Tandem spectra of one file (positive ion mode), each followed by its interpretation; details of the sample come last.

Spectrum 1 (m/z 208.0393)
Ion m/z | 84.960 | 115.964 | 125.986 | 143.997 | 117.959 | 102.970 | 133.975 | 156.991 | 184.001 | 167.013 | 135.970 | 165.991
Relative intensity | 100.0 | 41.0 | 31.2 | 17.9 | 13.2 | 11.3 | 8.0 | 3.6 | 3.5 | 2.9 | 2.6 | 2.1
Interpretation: Probably not a sample metabolite as such: calcium adduct ion, CaC7H10N3O2+. A better scan would help confirm this. RT 725 s.

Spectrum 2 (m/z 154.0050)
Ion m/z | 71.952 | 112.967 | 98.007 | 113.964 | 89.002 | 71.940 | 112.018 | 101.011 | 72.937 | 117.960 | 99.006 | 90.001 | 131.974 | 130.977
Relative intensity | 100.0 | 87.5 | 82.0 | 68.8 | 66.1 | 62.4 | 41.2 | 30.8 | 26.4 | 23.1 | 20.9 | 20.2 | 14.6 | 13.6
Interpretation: Likely inorganic or metal-containing ion. A better scan would help confirm this. RT 726 s.

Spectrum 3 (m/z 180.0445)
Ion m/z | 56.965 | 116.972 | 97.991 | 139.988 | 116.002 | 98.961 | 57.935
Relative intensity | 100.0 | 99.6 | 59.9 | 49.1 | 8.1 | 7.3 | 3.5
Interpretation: Likely inorganic or metal-containing ion. RT 725 s.

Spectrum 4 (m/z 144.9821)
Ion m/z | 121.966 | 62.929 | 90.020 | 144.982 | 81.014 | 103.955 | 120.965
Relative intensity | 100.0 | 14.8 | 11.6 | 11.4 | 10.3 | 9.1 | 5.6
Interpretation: Likely inorganic or metal-containing ion. RT 724 s.

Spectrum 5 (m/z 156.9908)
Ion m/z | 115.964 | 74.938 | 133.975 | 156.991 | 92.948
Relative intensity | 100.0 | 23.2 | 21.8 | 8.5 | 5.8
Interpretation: Likely inorganic or metal-containing ion. RT 722 s.

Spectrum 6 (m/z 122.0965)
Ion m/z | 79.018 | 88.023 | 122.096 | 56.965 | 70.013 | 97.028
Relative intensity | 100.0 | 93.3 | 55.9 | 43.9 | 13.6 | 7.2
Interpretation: Tentative composition C8H12N+. The call may need more than this one scan. Some main peaks are unassigned, so the spectrum may be mixed. RT 723 s.

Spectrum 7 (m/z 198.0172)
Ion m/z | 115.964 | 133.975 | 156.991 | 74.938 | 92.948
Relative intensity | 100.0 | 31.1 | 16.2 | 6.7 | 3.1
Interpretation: Likely inorganic or metal-containing ion. RT 723 s.

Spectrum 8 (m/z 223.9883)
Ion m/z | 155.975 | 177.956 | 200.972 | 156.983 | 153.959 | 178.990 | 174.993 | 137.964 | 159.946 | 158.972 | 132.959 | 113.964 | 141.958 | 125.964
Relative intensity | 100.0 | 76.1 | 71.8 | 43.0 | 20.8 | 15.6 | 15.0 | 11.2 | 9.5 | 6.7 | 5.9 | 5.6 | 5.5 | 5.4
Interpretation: Likely inorganic or metal-containing ion. RT 725 s.

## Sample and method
Study organism: Mammalia
MS platform: Q Exactive
Method: LC-MS/MS, Q Exactive, DDA
Extract: 50% methanol
Material: in vitro digested food
Title: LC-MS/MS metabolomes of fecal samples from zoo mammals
Tags: Feces
MassIVE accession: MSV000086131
